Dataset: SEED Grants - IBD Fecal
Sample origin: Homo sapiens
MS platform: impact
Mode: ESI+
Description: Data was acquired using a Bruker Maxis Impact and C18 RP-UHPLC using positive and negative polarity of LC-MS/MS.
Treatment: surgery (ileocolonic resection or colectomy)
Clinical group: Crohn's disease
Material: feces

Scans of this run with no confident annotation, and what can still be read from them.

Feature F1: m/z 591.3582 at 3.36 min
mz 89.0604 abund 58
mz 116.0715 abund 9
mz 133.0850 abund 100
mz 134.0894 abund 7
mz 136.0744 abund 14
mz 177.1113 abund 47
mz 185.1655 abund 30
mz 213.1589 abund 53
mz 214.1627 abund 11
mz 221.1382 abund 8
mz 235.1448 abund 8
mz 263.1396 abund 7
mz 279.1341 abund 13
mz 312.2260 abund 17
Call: Likely HO-PEG13-OH, OCCOCCOCCOCCOCCOCCOCCOCCOCCOCCOCCOCCOCCO (C26H54O14, [M+H]+).

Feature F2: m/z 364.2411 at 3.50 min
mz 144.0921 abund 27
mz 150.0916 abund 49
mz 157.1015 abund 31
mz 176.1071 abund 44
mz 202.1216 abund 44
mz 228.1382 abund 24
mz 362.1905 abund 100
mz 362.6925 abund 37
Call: Fragments with one fitting formula: 157.1015 C12H13+, 150.0916 C9H12NO+.

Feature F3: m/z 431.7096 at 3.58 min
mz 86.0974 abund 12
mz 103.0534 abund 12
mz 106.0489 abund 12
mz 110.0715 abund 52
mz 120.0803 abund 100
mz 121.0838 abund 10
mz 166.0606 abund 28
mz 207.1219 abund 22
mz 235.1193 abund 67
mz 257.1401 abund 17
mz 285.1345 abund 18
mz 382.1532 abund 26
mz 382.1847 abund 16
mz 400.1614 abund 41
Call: Fragments with one fitting formula: 120.0803 C8H10N+, 106.0489 C3H8NO3+, 103.0534 C8H7+.

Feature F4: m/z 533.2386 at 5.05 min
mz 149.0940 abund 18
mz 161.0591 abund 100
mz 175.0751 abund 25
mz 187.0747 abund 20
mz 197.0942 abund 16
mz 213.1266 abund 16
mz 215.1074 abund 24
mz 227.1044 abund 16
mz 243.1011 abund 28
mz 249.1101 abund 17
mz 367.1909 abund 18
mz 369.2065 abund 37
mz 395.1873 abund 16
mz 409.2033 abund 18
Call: [M+H]+ of C28H36O10; a weak lead is Nomilinic acid, CC(=O)OC(CC(=O)O)C1(C)C(C(C)(C)O)CC(=O)C2(C)C1CCC1(C)C(c3ccoc3)OC(=O)C3OC312 or something close to it. Estimated probability 0.50.
Structure candidates for C28H36O10 [M+H]+, most likely first: Nomilinic acid, CC(=O)OC(CC(=O)O)C1(C)C(C(C)(C)O)CC(=O)C2(C)C1CCC1(C)C(c3ccoc3)OC(=O)C3OC312, p=0.29; CC(=O)OC(C)(C)C1C(=O)CC2(C)C(CCC3(C)C(c4ccoc4)OC(=O)C4OC432)C1(C)C(O)CC(=O)O, p=0.06; CC(=O)OC1CC2C(C)(C)OC(=O)CC(O)C2(C)C2C(O)CC3(C)C(c4ccoc4)OC(=O)C4OC43C12C, p=0.05; something else, p=0.60
Annotated peaks: m/z 161.0591 C10H9O2+; m/z 175.0751 C11H11O2+; m/z 187.0747 C12H11O2+; m/z 213.1266 C15H17O+; m/z 243.1011 C15H15O3+; m/z 249.1101 C14H17O4+; m/z 367.1909 C23H27O4+; m/z 369.2065 C23H29O4+
